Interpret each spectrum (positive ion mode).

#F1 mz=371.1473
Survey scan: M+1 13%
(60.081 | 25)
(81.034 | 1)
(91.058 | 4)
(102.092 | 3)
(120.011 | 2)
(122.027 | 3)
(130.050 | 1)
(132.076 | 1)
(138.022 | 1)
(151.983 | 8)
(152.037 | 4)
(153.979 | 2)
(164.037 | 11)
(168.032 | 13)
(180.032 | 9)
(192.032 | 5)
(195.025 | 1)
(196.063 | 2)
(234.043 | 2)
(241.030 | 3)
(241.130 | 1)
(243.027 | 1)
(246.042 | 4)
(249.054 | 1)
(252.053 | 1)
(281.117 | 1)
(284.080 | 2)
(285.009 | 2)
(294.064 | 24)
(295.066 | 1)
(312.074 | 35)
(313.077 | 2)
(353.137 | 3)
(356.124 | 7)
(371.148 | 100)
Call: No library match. Ranked ion formulas (unconfirmed): C13H27N2O8S+ (87% of fragment height). The first would be C13H26N2O8S as [M+H]+. Assuming C13H27N2O8S+: fragments: 353.137 C13H25N2O7S+, 312.074 C10H18NO8S+, 294.064 C10H16NO7S+, 284.080 C9H18NO7S+, 192.032 C6H10NO4S+, 168.032 C4H10NO4S+, 164.037 C5H10NO3S+, 151.983 C2H2NO7+, 122.027 C3H8NO2S+, 120.011 C3H6NO2S+, 102.092 C5H12NO+, 91.058 C4H11S+, 81.034 C5H5O+, 60.081 C3H10N+. Losses from the precursor: C3H9N to 312.074. Retention time: 96 s. CE 30.

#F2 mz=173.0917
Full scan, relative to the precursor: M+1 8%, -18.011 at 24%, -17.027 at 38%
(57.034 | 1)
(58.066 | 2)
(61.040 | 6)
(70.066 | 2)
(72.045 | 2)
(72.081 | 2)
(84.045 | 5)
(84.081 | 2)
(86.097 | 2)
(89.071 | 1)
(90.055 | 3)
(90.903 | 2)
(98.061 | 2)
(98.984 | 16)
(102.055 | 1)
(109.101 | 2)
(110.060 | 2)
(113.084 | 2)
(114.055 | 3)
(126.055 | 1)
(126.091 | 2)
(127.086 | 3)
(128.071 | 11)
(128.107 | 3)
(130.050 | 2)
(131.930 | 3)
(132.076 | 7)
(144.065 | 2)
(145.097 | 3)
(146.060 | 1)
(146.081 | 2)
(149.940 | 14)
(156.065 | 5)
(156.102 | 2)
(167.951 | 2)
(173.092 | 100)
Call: Tentative composition C7H13N2O3+. Retention time: 96 s. CE 30.
Peak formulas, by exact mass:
  57.034 C3H5O+ loss of C4H8N2O2
  58.066 C3H8N+ loss of C4H5NO3
  70.066 C4H8N+ loss of C3H5NO3
  72.045 C3H6NO+ loss of C4H7NO2
  72.081 C4H10N+ loss of C3H3NO3
  84.045 C4H6NO+ loss of C3H7NO2
  84.081 C5H10N+ loss of C2H3NO3
  86.097 C5H12N+ loss of C2HNO3
  89.071 C3H9N2O+ loss of C4H4O2
  90.055 C3H8NO2+ loss of C4H5NO
  98.061 C5H8NO+ loss of C2H5NO2
  102.055 C4H8NO2+ loss of C3H5NO
  110.060 C6H8NO+ loss of CH5NO2
  114.055 C5H8NO2+ loss of C2H5NO
  126.055 C6H8NO2+ loss of CH5NO
  127.086 C6H11N2O+ loss of CH2O2
  128.071 C6H10NO2+ loss of CH3NO
  130.050 C5H8NO3+ loss of C2H5N
  144.065 C6H10NO3+ loss of CH3N
  145.097 C6H13N2O2+ loss of CO
  146.081 C6H12NO3+ loss of HCN
  156.065 C7H10NO3+ loss of NH3
  173.092 C7H13N2O3+ (precursor)

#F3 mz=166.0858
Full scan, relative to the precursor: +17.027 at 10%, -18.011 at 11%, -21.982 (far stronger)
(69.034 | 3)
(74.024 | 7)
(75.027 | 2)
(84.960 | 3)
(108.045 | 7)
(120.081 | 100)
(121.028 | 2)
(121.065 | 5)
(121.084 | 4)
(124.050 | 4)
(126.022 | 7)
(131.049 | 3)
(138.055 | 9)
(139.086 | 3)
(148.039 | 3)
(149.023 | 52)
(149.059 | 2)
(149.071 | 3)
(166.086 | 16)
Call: Likely Phenylalanine, NC(Cc1ccccc1)C(=O)O (C9H11NO2, [M+H]+). Retention time: 96 s. CE 30.
Ranked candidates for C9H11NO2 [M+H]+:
  Phenylalanine, NC(Cc1ccccc1)C(=O)O: 0.83
  other: 0.17
Peak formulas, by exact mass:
  74.024 C2H4NO2+ loss of C7H8
  108.045 C6H6NO+ loss of C3H6O
  120.081 C8H10N+ phenylalanine immonium
  121.065 C8H9O+ loss of CH3NO
  138.055 C7H8NO2+ loss of C2H4
  166.086 C9H12NO2+ (precursor)

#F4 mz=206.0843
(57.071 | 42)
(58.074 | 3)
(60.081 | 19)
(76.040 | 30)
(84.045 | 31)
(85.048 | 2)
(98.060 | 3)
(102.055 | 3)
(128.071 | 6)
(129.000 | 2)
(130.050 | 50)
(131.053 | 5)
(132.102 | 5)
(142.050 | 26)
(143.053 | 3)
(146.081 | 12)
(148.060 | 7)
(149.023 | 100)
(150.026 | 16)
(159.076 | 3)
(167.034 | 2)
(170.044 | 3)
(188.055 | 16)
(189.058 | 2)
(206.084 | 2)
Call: Tentative composition C8H16NO3S+. This spectrum alone may not be enough to confirm it. Retention time: 96 s. CE 30.
Ranked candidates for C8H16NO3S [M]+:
  [(3S)-3-acetamido-3-carboxypropyl]-dimethylsulfanium, CC(=O)NC(CC[S+](C)C)C(=O)O: 0.56
  other: 0.44
Peak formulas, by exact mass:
  57.071 C4H9+ loss of C4H7NO3S
  60.081 C3H10N+ loss of C5H6O3S
  76.040 C2H6NO2+ loss of C6H10OS
  84.045 C4H6NO+ loss of C4H10O2S
  128.071 C6H10NO2+ loss of C2H6OS
  130.050 C5H8NO3+ loss of C3H8S
  132.102 C6H14NO2+ loss of C2H2OS
  142.050 C6H8NO3+ loss of C2H8S
  146.081 C6H12NO3+ loss of C2H4S
  206.084 C8H16NO3S+ (precursor)

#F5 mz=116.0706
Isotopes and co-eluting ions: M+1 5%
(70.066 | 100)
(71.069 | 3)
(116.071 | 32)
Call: Composition C5H10NO2+; not identified further. Likely class: Carboxylic acids and derivatives. May be an in-source fragment. Retention time: 96 s. CE 30.
Peak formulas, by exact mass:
  70.066 C4H8N+ loss of CH2O2
  116.071 C5H10NO2+ (precursor)

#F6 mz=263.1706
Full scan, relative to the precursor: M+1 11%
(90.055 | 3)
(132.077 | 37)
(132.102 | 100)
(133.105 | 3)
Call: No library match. Ranked ion formulas (unconfirmed): C10H23N4O4+ (91% of fragment height). The first would be C10H22N4O4 as [M+H]+. Assuming C10H23N4O4+: fragments: 132.102 C6H14NO2+, 132.077 C4H10N3O2+. Retention time: 97 s. CE 30.

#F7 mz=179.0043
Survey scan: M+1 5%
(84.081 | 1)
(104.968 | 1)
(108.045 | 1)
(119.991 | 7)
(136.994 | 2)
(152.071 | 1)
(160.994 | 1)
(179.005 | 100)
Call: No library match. No confident formula. Losses from the precursor: H2O to 160.994, C2H2O to 136.994. Retention time: 97 s. CE 30.

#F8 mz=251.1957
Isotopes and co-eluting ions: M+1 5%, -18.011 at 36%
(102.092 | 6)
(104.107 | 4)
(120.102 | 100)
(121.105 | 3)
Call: Tentative composition C11H27N2O4+. This ion alone may not settle the call. Retention time: 97 s. CE 30.
Peak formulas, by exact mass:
  102.092 C5H12NO+ loss of C6H15NO3
  120.102 C5H14NO2+ loss of C6H13NO2

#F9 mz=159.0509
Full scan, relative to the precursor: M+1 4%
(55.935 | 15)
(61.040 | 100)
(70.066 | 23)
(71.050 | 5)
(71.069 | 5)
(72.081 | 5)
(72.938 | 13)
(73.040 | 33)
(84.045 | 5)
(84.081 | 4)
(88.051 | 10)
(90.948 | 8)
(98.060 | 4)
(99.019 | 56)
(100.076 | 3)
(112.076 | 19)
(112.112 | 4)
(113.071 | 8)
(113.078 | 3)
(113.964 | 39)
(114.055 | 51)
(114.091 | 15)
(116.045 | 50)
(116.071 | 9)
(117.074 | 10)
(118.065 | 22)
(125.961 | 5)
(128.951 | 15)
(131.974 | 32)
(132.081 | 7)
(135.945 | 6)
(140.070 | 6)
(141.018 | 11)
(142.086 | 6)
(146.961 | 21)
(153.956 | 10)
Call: Likely formula C4H6N4O3 ([M+H]+, ion C4H7N4O3+). Retention time: 97 s. CE 30.

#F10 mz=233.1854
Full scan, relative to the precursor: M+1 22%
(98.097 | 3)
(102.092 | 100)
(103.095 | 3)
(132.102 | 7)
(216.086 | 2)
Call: Tentative composition C11H25N2O3+. Retention time: 97 s. CE 30.
Peak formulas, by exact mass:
  102.092 C5H12NO+ loss of C6H13NO2
  132.102 C6H14NO2+ loss of C5H11NO

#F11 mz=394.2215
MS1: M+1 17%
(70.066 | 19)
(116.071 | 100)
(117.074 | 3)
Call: Tentative composition C21H32NO6+. Retention time: 98 s. CE 30.
Ranked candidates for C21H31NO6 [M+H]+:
  COC1COC(=O)CC=CC(C)COC(=O)C2CCCN2C(=O)CC=CC1C: 0.06
  Cc1c(CCCCC(=O)O)oc(CCCCC(=O)N2CCCC2C(=O)O)c1C (in silico): 0.05
  other: 0.89
Peak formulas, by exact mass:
  70.066 C4H8N+
  116.071 C5H10NO2+

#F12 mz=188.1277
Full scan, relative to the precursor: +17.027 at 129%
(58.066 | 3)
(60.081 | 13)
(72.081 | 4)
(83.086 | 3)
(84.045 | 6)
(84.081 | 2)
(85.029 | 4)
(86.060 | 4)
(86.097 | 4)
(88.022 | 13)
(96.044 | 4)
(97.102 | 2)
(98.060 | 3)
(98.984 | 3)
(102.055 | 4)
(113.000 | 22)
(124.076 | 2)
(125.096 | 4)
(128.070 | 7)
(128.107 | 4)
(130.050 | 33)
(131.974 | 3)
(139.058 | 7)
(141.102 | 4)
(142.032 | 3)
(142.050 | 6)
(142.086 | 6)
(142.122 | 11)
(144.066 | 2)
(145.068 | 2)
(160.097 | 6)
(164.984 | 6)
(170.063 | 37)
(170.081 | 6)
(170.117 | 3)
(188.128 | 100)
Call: Tentative composition C9H18NO3+. Retention time: 98 s. CE 30.
Peak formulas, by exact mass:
  58.066 C3H8N+ loss of C6H10O3
  60.081 C3H10N+ loss of C6H8O3
  72.081 C4H10N+ loss of C5H8O3
  83.086 C6H11+ loss of C3H7NO3
  84.045 C4H6NO+ loss of C5H12O2
  84.081 C5H10N+ loss of C4H8O3
  85.029 C4H5O2+ loss of C5H13NO
  86.060 C4H8NO+ loss of C5H10O2
  86.097 C5H12N+ loss of C4H6O3
  96.044 C5H6NO+ loss of C4H12O2
  97.102 C7H13+ loss of C2H5NO3
  98.060 C5H8NO+ loss of C4H10O2
  102.055 C4H8NO2+ loss of C5H10O
  124.076 C7H10NO+ loss of C2H8O2
  125.096 C8H13O+ loss of CH5NO2
  128.070 C6H10NO2+ loss of C3H8O
  128.107 C7H14NO+ loss of C2H4O2
  130.050 C5H8NO3+ loss of C4H10
  142.086 C7H12NO2+ loss of C2H6O
  142.122 C8H16NO+ loss of CH2O2
  144.066 C6H10NO3+ loss of C3H8
  160.097 C7H14NO3+ loss of C2H4
  170.117 C9H16NO2+ loss of H2O
  188.128 C9H18NO3+ (precursor)

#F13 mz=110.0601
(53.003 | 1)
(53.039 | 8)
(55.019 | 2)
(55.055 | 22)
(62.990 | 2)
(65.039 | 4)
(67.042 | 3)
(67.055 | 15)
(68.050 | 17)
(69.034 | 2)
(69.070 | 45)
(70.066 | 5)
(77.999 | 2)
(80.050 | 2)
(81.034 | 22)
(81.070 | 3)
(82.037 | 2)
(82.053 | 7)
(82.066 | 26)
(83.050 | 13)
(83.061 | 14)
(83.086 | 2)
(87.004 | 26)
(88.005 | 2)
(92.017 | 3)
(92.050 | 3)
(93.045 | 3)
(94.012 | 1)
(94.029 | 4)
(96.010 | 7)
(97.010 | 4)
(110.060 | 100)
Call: Tentative composition C6H8NO+. This ion alone may not settle the call. Retention time: 98 s. CE 30.
Peak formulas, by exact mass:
  53.039 C4H5+ loss of C2H3NO
  55.019 C3H3O+ loss of C3H5N
  55.055 C4H7+ loss of C2HNO
  65.039 C5H5+ loss of CH3NO
  67.055 C5H7+ loss of HNCO
  68.050 C4H6N+ loss of C2H2O
  80.050 C5H6N+ loss of CH2O
  81.034 C5H5O+ loss of CH3N
  82.066 C5H8N+ loss of CO
  83.050 C5H7O+ loss of HCN
  92.050 C6H6N+ loss of H2O
  94.029 C5H4NO+ loss of CH4
  110.060 C6H8NO+ (precursor)

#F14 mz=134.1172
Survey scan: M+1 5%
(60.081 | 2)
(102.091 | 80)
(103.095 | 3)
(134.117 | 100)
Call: Likely formula C6H16NO2 ([M]+, ion C6H16NO2+). Retention time: 98 s. CE 30.
Ranked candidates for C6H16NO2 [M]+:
  COC(O)C[N+](C)(C)C (in silico): 0.20
  other: 0.80
Peak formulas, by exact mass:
  102.091 C5H12NO+ loss of CH4O
  134.117 C6H16NO2+ (precursor)

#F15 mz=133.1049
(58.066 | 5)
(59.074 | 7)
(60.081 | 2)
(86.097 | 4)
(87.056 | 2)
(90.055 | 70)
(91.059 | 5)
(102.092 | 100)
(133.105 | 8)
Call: Likely formula C6H13NO2 ([M+H]+, ion C6H14NO2+). What was isolated is the M+1 isotope of that ion. The spectrum may be mixed. Retention time: 98 s. CE 30.

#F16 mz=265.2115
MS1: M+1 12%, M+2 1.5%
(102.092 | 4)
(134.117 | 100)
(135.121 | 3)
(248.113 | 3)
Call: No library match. Ranked ion formulas (unconfirmed): C12H29N2O4+ (73% of fragment height). Assuming C12H29N2O4+: fragment formulas: 134.117 C6H16NO2+, 102.092 C5H12NO+. Retention time: 99 s. CE 30.

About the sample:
Source: Mus musculus
Mass spectrometer: Thermo Q Exactive Orbitrap
Strain: C57BL/6
Time: day 21 after surgery
Treatment: unilateral ischemia-reperfusion (UIR)
Method: positive mode
Material: kidney
Sample: chromatography: Reversed phase; ACQUITY UPLC® HSS T3 column
Data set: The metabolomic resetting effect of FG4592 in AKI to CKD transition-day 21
